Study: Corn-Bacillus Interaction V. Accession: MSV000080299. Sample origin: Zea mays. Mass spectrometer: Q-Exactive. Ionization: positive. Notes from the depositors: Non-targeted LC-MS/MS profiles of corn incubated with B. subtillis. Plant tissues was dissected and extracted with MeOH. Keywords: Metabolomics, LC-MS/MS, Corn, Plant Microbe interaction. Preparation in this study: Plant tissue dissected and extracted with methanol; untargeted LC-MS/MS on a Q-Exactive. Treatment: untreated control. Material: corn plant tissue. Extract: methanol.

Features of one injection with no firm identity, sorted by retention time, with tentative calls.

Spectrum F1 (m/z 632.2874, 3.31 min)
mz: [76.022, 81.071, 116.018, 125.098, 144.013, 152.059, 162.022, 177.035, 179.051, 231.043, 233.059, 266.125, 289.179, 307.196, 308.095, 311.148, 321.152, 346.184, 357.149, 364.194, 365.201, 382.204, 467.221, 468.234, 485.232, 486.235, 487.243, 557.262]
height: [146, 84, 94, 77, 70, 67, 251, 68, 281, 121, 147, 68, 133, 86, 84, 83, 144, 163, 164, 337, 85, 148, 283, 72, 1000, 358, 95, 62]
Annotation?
Likely formula C28H45N3O11S ([M+H]+, ion C28H46N3O11S+). Class: Carboxylic acids and derivatives. This scan alone may not settle the call.
Assigned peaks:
- 76.022: C2H6NS+
- 81.071: C6H9+
- 144.013: CH6NO7+
- 162.022: C5H8NO3S+
- 179.051: C8H9N3S+•
- 266.125: C10H20NO7+
- 289.179: C18H25O3+
- 307.196: C15H31O4S+
- 321.152: C18H25O3S+
- 364.194: C20H30NO3S+
- 365.201: C17H33O6S+
- 382.204: C20H32NO4S+
- 487.243: C26H35N2O7+ loss of C2H11NO4S

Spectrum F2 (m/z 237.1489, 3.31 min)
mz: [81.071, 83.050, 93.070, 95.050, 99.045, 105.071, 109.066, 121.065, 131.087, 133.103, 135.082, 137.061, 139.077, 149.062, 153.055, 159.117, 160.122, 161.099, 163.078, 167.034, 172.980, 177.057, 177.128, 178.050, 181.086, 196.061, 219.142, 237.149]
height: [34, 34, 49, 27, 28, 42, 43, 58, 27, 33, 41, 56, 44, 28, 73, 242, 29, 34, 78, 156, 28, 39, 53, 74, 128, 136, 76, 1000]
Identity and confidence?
Ion formula C14H21O3+; adduct and structure open. This scan alone may not settle the call.

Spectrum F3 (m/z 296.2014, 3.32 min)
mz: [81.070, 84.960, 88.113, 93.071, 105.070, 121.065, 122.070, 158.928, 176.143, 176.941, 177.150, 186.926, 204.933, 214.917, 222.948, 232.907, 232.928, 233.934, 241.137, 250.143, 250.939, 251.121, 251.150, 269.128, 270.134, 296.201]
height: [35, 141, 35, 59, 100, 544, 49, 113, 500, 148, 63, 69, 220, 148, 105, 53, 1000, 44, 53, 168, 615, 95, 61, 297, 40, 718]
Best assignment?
Tentative composition C20H26NO+. Much of the strong signal is not assigned to this ion.

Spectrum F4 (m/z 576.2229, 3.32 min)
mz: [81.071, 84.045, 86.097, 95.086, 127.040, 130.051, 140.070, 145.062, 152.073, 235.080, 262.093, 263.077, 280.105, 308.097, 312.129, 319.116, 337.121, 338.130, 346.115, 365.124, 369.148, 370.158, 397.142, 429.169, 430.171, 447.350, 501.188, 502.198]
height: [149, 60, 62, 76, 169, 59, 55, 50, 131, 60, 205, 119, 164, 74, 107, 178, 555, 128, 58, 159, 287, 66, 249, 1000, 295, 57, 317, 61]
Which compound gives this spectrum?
Neutral losses: C2H5NO2 to 501.188. Fragments with one fitting formula: 130.051 C5H8NO3+, 95.086 C7H11+, 86.097 C5H12N+, 84.045 C4H6NO+, 81.071 C6H9+.

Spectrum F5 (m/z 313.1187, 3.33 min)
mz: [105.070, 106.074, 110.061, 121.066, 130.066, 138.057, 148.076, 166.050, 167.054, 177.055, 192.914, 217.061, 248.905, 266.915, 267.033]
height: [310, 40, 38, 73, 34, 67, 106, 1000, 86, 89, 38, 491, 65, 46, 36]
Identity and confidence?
Likely formula C17H16N2O4 ([M+H]+, ion C17H17N2O4+).
Assigned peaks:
- 105.070: C8H9+
- 148.076: C9H10NO+ loss of C8H7NO3
- 166.050: C8H8NO3+ loss of C9H9NO
- 177.055: C10H9O3+ loss of C7H8N2O
- 217.061: C11H9N2O3+ loss of C6H8O
Structure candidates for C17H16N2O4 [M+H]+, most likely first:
- COc1ccc2c(c1)oc(=O)n2C(=O)NCCc1ccccc1 (in silico) (0.08)
- COc1ccc2oc(=O)n(C(=O)NCCc3ccccc3)c2c1 (in silico) (0.06)
- something else (0.86)

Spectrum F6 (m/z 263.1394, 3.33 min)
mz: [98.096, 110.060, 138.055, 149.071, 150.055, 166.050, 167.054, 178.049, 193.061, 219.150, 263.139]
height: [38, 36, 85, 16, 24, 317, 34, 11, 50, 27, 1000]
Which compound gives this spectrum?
Likely formula C14H18N2O3 ([M+H]+, ion C14H19N2O3+). Class: Benzodiazepines.
Assigned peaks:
- 98.096: C6H12N+ loss of C8H7NO3
- 110.060: C6H8NO+ loss of C8H11NO2
- 138.055: C7H8NO2+ loss of C7H11NO
- 149.071: C8H9N2O+ loss of C6H10O2
- 150.055: C8H8NO2+ loss of C6H11NO
- 166.050: C8H8NO3+ loss of C6H11N
- 193.061: C9H9N2O3+ loss of C5H10
- 219.150: C13H19N2O+ loss of CO2
- 263.139: precursor

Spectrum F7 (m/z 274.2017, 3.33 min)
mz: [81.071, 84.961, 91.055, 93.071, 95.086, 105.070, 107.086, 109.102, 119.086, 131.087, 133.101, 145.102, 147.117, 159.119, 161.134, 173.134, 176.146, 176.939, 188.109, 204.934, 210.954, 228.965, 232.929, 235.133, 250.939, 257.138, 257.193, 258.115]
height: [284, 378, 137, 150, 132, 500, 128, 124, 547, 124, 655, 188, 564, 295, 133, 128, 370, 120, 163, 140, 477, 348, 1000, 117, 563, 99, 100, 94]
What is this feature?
Tentative composition C14H28NO4+. This scan alone may not settle the call.

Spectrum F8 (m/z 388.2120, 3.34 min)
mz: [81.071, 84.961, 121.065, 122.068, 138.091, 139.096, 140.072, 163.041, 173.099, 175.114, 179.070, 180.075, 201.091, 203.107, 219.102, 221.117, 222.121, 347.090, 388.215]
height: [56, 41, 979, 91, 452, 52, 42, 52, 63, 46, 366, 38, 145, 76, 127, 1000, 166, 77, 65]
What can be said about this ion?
Tentative composition C22H30NO5+.
Assigned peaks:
- 81.071: C6H9+
- 121.065: C8H9O+
- 138.091: C8H12NO+
- 179.070: C10H11O3+
- 201.091: C13H13O2+ loss of C9H17NO3
- 203.107: C13H15O2+ loss of C9H15NO3
- 219.102: C13H15O3+ loss of C9H15NO2
- 221.117: C13H17O3+ loss of C9H13NO2
- 388.215: precursor

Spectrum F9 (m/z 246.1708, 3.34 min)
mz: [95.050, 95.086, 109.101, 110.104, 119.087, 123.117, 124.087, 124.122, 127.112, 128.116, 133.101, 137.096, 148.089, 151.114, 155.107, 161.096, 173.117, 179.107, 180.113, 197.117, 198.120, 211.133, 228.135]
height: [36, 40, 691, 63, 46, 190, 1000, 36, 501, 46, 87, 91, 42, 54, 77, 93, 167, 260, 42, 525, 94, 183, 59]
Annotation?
Likely formula C12H20O4 ([M+NH4]+, ion C12H24NO4+).
Assigned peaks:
- 109.101: C8H13+ loss of C4H11NO4
- 123.117: C9H15+ loss of C3H9NO4
- 127.112: C8H15O+ loss of C4H9NO3
- 133.101: C10H13+ loss of C2H11NO4
- 137.096: C9H13O+ loss of C3H11NO3
- 155.107: C9H15O2+ loss of C3H9NO2
- 161.096: C11H13O+ loss of CH11NO3
- 173.117: C9H17O3+ loss of C3H7NO
- 179.107: C11H15O2+ loss of CH9NO2
- 197.117: C11H17O3+ loss of CH7NO
- 211.133: C12H19O3+ loss of H2O + NH3

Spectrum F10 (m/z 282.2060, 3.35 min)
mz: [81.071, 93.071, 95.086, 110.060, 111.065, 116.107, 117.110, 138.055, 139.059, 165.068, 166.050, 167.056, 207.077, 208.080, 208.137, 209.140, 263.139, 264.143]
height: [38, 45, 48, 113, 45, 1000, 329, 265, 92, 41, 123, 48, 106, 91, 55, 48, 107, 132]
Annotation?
Likely formula C16H27NO3 ([M+H]+, ion C16H28NO3+).
Assigned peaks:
- 93.071: C7H9+ loss of C9H19NO3
- 95.086: C7H11+ loss of C9H17NO3
- 110.060: C6H8NO+ loss of C10H20O2
- 116.107: C6H14NO+ loss of C10H14O2
- 138.055: C7H8NO2+ loss of C9H20O

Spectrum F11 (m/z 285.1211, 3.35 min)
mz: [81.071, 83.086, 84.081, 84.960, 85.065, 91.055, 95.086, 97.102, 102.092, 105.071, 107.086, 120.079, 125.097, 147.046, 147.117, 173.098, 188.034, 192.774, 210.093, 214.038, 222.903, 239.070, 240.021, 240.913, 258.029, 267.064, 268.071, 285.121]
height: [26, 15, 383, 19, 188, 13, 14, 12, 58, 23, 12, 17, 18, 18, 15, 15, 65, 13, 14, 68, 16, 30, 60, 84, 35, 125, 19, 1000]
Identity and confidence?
Tentative composition C14H18N2NaO3+.
Assigned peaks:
- 81.071: C6H9+
- 84.081: C5H10N+
- 85.065: C5H9O+
- 102.092: C5H12NO+ loss of C9H6NNaO2
- 105.071: C8H9+ loss of C6H9N2NaO3
- 120.079: C6H11NNa+ loss of C8H7NO3
- 125.097: C8H13O+ loss of C6H5N2NaO2
- 188.034: C10H6NO3+ loss of C4H12NNa
- 285.121: precursor

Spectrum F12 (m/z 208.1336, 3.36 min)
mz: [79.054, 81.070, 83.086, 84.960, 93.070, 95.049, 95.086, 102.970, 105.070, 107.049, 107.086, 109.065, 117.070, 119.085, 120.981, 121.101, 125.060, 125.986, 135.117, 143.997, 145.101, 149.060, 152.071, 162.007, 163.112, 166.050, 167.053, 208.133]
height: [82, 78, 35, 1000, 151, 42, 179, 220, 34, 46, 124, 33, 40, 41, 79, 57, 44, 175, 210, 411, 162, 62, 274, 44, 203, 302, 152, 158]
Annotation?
Tentative composition C12H18NO2+. This spectrum alone may not be enough to confirm it. Much of the strong signal is not assigned to this ion.

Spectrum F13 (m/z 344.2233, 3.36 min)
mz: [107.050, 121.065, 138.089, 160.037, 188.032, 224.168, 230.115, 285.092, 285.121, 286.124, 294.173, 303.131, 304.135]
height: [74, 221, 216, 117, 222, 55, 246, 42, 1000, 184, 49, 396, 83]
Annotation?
Tentative composition C21H30NO3+. This scan alone may not settle the call. Much of the strong signal is not assigned to this ion.

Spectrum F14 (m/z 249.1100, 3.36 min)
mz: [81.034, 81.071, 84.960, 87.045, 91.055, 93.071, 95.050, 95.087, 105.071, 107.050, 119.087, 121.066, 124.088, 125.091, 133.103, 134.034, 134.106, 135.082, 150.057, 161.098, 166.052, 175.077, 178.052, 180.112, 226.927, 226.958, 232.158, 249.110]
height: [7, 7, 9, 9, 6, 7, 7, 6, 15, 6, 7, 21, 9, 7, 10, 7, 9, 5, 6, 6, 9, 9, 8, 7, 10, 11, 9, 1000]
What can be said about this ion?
Tentative composition C12H18NaO4+.

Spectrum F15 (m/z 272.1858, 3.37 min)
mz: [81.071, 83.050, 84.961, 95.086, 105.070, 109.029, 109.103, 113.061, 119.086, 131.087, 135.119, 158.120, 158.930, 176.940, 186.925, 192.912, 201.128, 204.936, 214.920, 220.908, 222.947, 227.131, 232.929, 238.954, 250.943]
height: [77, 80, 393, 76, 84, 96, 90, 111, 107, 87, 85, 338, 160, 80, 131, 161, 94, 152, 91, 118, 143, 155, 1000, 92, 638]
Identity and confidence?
Tentative composition C14H26NO4+. Much of the strong signal is not assigned to this ion.

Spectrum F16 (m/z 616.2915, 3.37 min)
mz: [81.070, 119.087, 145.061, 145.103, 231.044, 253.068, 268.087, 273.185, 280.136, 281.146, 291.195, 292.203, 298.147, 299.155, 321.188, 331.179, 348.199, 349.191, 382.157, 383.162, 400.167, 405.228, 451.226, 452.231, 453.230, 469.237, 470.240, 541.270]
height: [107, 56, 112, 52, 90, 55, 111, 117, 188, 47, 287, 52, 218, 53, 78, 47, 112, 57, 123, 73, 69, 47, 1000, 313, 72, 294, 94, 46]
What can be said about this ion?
Tentative composition C28H46N3O10S+. Another ion of the same compound would help confirm this.
Assigned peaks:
- 81.070: C6H9+
- 145.061: C5H9N2O3+
- 268.087: C18H10N3+
- 273.185: C18H25O2+
- 280.136: C15H22NO2S+
- 291.195: C18H27O3+
- 292.203: C16H26N3O2+
- 298.147: C15H24NO3S+
- 299.155: C21H19N2+
- 321.188: C19H29O2S+
- 348.199: C20H30NO2S+
- 383.162: C18H27N2O5S+
- 469.237: C23H37N2O6S+ loss of C5H9NO4

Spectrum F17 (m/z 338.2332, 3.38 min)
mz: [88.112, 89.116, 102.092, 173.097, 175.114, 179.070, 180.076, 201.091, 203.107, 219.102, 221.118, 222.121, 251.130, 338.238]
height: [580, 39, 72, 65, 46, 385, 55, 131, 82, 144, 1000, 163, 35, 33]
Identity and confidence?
Tentative composition C19H32NO4+.
Assigned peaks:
- 88.112: C5H14N+
- 102.092: C5H12NO+
- 173.097: C12H13O+ loss of C7H19NO3
- 179.070: C10H11O3+ loss of C9H21NO
- 221.118: C13H17O3+ loss of C6H15NO

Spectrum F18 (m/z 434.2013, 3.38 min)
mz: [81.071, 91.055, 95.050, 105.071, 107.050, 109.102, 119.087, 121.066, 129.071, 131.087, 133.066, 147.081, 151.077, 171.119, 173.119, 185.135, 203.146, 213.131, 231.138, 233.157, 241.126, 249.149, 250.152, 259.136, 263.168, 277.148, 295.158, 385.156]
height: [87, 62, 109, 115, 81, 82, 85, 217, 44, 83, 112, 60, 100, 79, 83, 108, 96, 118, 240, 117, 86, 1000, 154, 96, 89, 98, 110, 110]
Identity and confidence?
Fragments with one fitting formula: 107.050 C7H7O+, 95.050 C6H7O+, 91.055 C7H7+, 81.071 C6H9+.

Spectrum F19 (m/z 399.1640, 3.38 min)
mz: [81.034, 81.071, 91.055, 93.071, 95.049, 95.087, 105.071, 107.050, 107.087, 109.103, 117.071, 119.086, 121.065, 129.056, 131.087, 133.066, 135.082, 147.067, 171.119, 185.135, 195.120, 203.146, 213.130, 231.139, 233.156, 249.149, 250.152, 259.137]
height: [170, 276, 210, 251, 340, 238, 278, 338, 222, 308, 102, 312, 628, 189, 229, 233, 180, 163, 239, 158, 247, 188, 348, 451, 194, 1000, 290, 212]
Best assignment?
Tentative composition C19H27O9+.
Assigned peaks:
- 81.034: C5H5O+
- 81.071: C6H9+
- 91.055: C7H7+
- 93.071: C7H9+
- 95.049: C6H7O+
- 95.087: C7H11+
- 105.071: C8H9+
- 117.071: C9H9+
- 119.086: C9H11+
- 121.065: C8H9O+
- 231.139: C15H19O2+ loss of C4H8O7
- 249.149: C15H21O3+ loss of C4H6O6
